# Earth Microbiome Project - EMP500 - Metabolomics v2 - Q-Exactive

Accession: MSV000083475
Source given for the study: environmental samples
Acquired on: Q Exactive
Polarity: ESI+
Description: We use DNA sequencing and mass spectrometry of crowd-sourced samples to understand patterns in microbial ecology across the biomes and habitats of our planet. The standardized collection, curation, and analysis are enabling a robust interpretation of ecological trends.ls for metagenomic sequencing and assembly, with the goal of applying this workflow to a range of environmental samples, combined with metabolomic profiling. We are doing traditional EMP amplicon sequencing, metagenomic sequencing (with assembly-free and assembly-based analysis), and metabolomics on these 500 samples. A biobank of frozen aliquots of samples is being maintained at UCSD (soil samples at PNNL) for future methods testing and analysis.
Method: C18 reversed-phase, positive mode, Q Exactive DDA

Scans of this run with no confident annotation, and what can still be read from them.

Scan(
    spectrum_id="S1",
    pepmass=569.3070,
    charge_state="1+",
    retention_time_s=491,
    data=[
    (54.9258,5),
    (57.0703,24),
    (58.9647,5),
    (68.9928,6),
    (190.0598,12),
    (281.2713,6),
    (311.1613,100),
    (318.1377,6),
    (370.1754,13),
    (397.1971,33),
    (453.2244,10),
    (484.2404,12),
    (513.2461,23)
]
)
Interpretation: Losses from the precursor: C4H8 to 513.2461. By mass alone: 57.0703 C4H9+. No formula scored well. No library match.

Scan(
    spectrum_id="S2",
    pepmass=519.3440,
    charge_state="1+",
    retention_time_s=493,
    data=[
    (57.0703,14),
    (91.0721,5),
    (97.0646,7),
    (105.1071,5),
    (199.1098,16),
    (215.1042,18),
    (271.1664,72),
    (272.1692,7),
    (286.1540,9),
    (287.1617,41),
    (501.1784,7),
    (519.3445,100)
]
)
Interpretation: Tentative formulas, best first: C27H52O7P+, score 0.53. If right, neutral C27H51O7P, [M+H]+. If C27H52O7P+: peaks explained: 287.1617 C11H28O6P+, 271.1664 C11H28O5P+, 215.1042 C7H20O5P+, 199.1098 C7H20O4P+, 97.0646 C6H9O+, 57.0703 C4H9+. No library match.

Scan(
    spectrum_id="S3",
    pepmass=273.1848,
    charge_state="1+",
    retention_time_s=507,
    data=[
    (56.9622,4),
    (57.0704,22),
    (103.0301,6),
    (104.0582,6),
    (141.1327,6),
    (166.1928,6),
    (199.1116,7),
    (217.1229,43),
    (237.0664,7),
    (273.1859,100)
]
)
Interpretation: Best ion formula, uncertain: C18H25O2+. Estimated probability 0.81.
Candidates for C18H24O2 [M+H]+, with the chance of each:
- Cc1cc(C(C)(C)C)cc2cc(C(=O)C(C)(C)C)oc12, p=0.10
- Cc1cc(C(C)(C)C)c(O)c2c1C1CCCCC1C2=O, p=0.05
- 3,7-ditert-butylnaphthalene-1,5-diol, CC(C)(C)c1cc(O)c2cc(C(C)(C)C)cc(O)c2c1, p=0.05
- something else, p=0.80
Assigned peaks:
- 273.1859 = precursor
- 217.1229 = C14H17O2+
- 199.1116 = C14H15O+
- 57.0704 = C4H9+

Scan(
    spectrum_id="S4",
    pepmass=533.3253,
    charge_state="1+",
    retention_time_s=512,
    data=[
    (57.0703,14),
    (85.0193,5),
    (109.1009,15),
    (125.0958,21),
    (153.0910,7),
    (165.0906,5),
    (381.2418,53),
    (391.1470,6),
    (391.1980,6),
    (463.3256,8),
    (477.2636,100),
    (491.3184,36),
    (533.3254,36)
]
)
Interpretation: Losses from the precursor: C4H8 to 477.2636. By mass alone: 125.0958 C8H13O+, 109.1009 C8H13+, 57.0703 C4H9+. No formula scored well. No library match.

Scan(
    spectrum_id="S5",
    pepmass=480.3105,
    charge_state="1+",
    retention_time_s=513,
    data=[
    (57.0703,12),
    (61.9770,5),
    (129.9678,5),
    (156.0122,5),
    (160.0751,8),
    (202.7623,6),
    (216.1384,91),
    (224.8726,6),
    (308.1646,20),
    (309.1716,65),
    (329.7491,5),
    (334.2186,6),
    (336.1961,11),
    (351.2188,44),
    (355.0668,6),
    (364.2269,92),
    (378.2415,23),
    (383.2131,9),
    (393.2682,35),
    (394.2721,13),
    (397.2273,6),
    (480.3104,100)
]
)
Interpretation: Likely formula C30H41NO4 ([M+H]+, ion C30H42NO4+). Estimated probability 0.86.
Assigned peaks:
- 480.3104 = precursor
- 378.2415 = C25H32NO2+
- 364.2269 = C24H30NO2+
- 351.2188 = C23H29NO2+•
- 336.1961 = C22H26NO2+
- 309.1716 = C20H23NO2+•
- 308.1646 = C20H22NO2+
- 216.1384 = C14H18NO+
- 160.0751 = C10H10NO+
- 57.0703 = C4H9+

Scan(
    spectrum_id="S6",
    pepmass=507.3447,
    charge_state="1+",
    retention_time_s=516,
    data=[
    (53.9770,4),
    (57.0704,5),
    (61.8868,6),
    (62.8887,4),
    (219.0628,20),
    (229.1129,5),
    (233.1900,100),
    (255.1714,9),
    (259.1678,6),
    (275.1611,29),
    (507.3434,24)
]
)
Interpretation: Tentative formulas, best first: C31H48NaO4+, score 0.14. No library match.

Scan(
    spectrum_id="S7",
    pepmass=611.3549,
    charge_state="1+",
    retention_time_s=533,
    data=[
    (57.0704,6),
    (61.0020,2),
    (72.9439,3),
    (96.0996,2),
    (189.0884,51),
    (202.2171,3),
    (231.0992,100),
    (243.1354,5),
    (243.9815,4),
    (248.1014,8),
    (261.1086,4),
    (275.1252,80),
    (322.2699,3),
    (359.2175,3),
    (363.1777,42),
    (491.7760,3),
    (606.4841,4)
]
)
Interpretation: By mass alone: 57.0704 C4H9+. No formula scored well. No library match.

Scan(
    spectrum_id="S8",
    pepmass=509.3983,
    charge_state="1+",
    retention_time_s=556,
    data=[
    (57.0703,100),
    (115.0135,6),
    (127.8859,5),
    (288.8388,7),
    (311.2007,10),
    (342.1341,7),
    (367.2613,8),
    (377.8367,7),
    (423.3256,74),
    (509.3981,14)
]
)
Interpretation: Tentative formulas, best first: C34H53O3+, score 0.61. If right, neutral C34H52O3, [M+H]+. If C34H53O3+: peaks explained: 423.3256 C29H43O2+, 311.2007 C21H27O2+, 57.0703 C4H9+. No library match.

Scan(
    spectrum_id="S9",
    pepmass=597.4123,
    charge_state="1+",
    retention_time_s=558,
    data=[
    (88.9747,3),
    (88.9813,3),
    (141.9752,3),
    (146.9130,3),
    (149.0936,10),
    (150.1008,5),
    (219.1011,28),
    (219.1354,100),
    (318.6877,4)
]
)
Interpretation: Best ion formula, uncertain: C35H58NaO6+. Estimated probability 0.58.
Candidates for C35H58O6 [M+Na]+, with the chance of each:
- Stigmasterol glucoside, CCC(C=CC(C)C1CCC2C3CC=C4CC(OC5OC(CO)C(O)C(O)C5O)CCC4(C)C3CCC12C)C(C)C, p=0.26
- something else, p=0.74
Assigned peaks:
- 219.1354 = C12H20NaO2+
- 219.1011 = C13H15O3+
- 149.0936 = C8H14NaO+
